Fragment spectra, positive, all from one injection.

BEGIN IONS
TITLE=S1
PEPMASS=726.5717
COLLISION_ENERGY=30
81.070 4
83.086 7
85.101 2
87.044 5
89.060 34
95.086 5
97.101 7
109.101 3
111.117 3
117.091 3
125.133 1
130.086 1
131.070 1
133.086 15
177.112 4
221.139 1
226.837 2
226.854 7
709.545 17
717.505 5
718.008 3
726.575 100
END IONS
[M+NH4]+ of C38H76O11; a weak lead is CCCCCCCCC=CCCCCCCCCOCCOCCOCCOCCOCCOCCOCCOCCOCCOCCO or something close to it. Likely class: Organooxygen compounds.
Fragment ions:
81.070: C6H9+
83.086: C6H11+
85.101: C6H13+
87.044: C4H7O2+
95.086: C7H11+
97.101: C7H13+
109.101: C8H13+
111.117: C8H15+
117.091: C6H13O2+
709.545: C38H77O11+ (loss of NH3)
726.575: C38H80NO11+ precursor
Structure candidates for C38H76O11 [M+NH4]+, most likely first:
CCCCCCCCC=CCCCCCCCCOCCOCCOCCOCCOCCOCCOCCOCCOCCOCCO, p=0.59
other, p=0.41

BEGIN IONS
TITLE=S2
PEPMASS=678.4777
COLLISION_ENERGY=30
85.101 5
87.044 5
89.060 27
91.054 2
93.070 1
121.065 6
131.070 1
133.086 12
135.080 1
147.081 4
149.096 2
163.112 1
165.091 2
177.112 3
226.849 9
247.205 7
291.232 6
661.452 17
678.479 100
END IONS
[M+NH4]+ of C35H64O11; a weak lead is CCCCCCCCCc1ccc(OCCOCCOCCOCCOCCOCCOCCOCCOCCOCCO)cc1 or something close to it.
Fragment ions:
85.101: C6H13+
87.044: C4H7O2+
89.060: C4H9O2+
91.054: C7H7+
93.070: C7H9+
121.065: C8H9O+
131.070: C6H11O3+
133.086: C6H13O3+
135.080: C9H11O+
147.081: C10H11O+
149.096: C10H13O+
165.091: C10H13O2+
177.112: C8H17O4+
247.205: C17H27O+
291.232: C19H31O2+
661.452: C35H65O11+ (loss of NH3)
678.479: C35H68NO11+ precursor
Structure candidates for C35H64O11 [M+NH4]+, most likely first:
CCCCCCCCCc1ccc(OCCOCCOCCOCCOCCOCCOCCOCCOCCOCCO)cc1, p=0.17
CCCCCCC(C)(C)c1ccc(OCCOCCOCCOCCOCCOCCOCCOCCOCCOCCO)cc1, p=0.14
CC(C)CC(C)CC(C)c1ccc(OCCOCCOCCOCCOCCOCCOCCOCCOCCOCCO)cc1, p=0.06
other, p=0.63

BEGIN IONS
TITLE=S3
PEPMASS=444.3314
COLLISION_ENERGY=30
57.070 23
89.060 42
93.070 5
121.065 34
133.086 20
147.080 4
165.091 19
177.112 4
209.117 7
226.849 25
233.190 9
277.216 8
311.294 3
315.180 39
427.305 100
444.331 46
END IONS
[M+NH4]+ of C24H42O6, probably CC(C)(C)CC(C)(C)c1ccc(OCCOCCOCCOCCOCCO)cc1. Likely class: Benzene and substituted derivatives.
Fragment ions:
57.070: C4H9+ from *C(C)(C)C
93.070: C7H9+
121.065: C8H9O+
147.080: C10H11O+
165.091: C10H13O2+
209.117: C12H17O3+
233.190: C16H25O+ from *CCOc1ccc(C(C)(C)CC(C)(C)C)cc1
315.180: C16H27O6+ from *c1ccc(OCCOCCOCCOCCOCCO)cc1
427.305: C24H43O6+ (loss of NH3)
444.331: C24H46NO6+ precursor
Structure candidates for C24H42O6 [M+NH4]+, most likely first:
CC(C)(C)CC(C)(C)c1ccc(OCCOCCOCCOCCOCCO)cc1, p=0.76
other, p=0.24

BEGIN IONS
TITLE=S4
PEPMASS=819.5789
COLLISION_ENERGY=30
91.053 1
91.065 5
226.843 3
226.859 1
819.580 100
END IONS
Composition C42H84NaO13+; not identified further. This ion alone may not settle the call.

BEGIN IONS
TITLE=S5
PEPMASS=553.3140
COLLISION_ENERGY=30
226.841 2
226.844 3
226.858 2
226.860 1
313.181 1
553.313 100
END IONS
Composition C28H50KO8+; not identified further. This ion alone may not settle the call.

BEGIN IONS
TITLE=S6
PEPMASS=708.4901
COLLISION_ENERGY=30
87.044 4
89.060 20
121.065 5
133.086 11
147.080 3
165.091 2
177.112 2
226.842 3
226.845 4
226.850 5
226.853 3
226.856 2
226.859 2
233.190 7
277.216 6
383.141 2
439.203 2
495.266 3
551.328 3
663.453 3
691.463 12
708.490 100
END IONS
Candidate ion formulas, none certain: C36H70NO12+ (score 0.44, explains 64%). Neutral losses: NH3 to 691.463. Low-mass fragments fit 165.091 C10H13O2+, 133.086 C6H13O3+, 121.065 C8H9O+, 89.060 C4H9O2+, 87.044 C4H7O2+. Commonly read as 133.086 (polyethylene glycol unit), 89.060 (polyethylene glycol unit), though other structures fit.

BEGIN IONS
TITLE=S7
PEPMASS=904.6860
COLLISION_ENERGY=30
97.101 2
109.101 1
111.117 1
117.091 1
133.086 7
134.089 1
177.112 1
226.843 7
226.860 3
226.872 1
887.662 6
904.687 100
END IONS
Low-mass fragments fit 133.086 C6H13O3+, 117.091 C6H13O2+, 111.117 C8H15+, 109.101 C8H13+, 97.101 C7H13+. Commonly read as 133.086 (polyethylene glycol unit), though other structures fit.

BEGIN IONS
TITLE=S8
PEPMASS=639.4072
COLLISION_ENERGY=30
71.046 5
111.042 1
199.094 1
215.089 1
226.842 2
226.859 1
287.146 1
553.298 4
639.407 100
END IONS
Best ion formula, uncertain: C33H60NaO10+.

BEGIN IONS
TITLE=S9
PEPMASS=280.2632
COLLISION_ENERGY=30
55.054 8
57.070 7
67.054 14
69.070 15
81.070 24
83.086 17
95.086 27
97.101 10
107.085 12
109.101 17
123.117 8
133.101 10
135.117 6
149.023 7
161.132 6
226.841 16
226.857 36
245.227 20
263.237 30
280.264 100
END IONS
Composition C18H34NO+; not identified further. Likely class: Fatty Acyls.
Fragment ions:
55.054: C4H7+
57.070: C4H9+
67.054: C5H7+
69.070: C5H9+
81.070: C6H9+
83.086: C6H11+
95.086: C7H11+
97.101: C7H13+
107.085: C8H11+
109.101: C8H13+
123.117: C9H15+
133.101: C10H13+
135.117: C10H15+
245.227: C18H29+ (loss of H2O + NH3)
263.237: C18H31O+ (loss of NH3)
280.264: C18H34NO+ precursor

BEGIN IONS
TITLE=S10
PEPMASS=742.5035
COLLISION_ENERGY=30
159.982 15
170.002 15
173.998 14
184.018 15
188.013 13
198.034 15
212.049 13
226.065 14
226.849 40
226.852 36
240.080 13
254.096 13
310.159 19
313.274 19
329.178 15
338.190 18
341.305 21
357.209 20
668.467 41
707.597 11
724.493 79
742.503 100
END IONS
Neutral losses: H2O to 724.493.

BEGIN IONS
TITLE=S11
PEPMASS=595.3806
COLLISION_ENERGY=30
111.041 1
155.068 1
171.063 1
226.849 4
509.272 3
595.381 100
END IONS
Composition C31H56NaO9+; not identified further. This ion alone may not settle the call.
Fragment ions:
111.041: C4H8NaO2+
155.068: C6H12NaO3+
171.063: C6H12NaO4+
509.272: C25H42NaO9+ (loss of C6H14)
595.381: C31H56NaO9+ precursor

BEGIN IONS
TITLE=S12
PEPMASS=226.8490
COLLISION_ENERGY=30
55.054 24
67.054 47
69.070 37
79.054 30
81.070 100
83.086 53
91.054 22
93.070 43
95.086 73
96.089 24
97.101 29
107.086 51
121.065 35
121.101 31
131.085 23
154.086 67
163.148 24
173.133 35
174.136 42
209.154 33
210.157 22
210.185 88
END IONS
Not annotated.

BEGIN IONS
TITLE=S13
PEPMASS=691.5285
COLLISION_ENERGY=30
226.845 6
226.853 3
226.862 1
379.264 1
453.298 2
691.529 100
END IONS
Likely inorganic or metal-containing ion.

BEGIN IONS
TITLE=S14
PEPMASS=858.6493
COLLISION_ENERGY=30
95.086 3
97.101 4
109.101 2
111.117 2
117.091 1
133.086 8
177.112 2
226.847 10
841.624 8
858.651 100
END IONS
Neutral losses: NH3 to 841.624. Low-mass fragments fit 133.086 C6H13O3+, 117.091 C6H13O2+, 111.117 C8H15+, 109.101 C8H13+, 97.101 C7H13+, 95.086 C7H11+. Commonly read as 133.086 (polyethylene glycol unit), though other structures fit.

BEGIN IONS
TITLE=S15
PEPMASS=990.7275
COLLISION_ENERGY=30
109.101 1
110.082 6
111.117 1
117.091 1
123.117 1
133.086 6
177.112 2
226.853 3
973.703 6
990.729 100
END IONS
Neutral losses: NH3 to 973.703. Low-mass fragments fit 133.086 C6H13O3+, 123.117 C9H15+, 117.091 C6H13O2+, 111.117 C8H15+, 109.101 C8H13+. Commonly read as 133.086 (polyethylene glycol unit), though other structures fit.

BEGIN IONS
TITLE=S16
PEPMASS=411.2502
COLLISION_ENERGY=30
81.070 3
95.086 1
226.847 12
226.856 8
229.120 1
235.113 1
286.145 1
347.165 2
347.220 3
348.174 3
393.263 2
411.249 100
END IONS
Low-mass fragments fit 95.086 C7H11+, 81.070 C6H9+.

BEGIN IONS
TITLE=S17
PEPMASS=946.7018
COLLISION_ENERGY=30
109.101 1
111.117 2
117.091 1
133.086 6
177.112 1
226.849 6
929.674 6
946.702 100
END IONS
Neutral losses: NH3 to 929.674. Low-mass fragments fit 133.086 C6H13O3+, 117.091 C6H13O2+, 111.117 C8H15+, 109.101 C8H13+. Commonly read as 133.086 (polyethylene glycol unit), though other structures fit.

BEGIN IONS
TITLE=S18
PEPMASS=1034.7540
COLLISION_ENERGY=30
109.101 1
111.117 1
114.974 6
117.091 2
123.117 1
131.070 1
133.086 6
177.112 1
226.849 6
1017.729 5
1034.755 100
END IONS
Neutral losses: NH3 to 1017.729. Low-mass fragments fit 133.086 C6H13O3+, 131.070 C6H11O3+, 123.117 C9H15+, 117.091 C6H13O2+, 111.117 C8H15+, 109.101 C8H13+. Commonly read as 133.086 (polyethylene glycol unit), though other structures fit.

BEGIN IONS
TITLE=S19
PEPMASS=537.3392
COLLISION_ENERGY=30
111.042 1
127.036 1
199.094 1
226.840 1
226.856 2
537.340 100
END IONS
Composition C28H50NaO8+; not identified further. This ion alone may not settle the call.

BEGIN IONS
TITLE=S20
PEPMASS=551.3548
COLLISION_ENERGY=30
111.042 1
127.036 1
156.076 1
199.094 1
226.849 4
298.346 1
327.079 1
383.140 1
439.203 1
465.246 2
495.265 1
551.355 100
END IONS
Composition C29H52NaO8+; not identified further. This ion alone may not settle the call.

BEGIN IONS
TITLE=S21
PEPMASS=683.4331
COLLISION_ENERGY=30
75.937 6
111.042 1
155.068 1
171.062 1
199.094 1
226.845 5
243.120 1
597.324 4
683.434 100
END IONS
Composition C35H64NaO11+; not identified further. This ion alone may not settle the call.

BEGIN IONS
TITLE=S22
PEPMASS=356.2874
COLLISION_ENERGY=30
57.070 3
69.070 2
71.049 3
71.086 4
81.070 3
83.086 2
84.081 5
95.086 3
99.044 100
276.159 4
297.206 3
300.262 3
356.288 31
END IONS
Composition C21H39O4+; not identified further. What was isolated is the M+1 isotope of that ion.
